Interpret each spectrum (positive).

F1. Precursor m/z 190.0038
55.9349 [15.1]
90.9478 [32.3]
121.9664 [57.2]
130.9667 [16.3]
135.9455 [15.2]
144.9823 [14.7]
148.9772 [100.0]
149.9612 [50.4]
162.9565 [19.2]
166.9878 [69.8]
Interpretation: Likely inorganic or metal-containing ion. Estimated probability 0.80. Retention time: 8.7 min.

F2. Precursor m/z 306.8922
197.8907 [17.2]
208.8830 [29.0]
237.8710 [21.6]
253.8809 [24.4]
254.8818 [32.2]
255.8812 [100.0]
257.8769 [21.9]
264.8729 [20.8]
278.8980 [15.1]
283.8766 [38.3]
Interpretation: Likely inorganic or metal-containing ion. Estimated probability 0.80. Retention time: 8.7 min.

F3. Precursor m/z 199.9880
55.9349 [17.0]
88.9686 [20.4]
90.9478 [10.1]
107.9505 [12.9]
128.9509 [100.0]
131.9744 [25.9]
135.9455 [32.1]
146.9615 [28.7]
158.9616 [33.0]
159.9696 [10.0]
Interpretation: Likely inorganic or metal-containing ion. Estimated probability 0.80. Retention time: 8.7 min.

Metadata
Source: Mus musculus
Instrument: Q Exactive
Preparation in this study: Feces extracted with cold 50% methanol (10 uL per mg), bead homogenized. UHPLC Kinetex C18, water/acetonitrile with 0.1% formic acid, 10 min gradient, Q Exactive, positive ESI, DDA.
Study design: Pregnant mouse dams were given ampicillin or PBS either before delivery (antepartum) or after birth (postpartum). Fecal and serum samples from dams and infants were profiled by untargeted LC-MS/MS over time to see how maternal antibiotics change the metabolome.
Method: C18 positive mode DDA Q Exactive
Material: serum
Title: Maternal Infant Mouse Antibiotics
Tags: antibiotics, milk
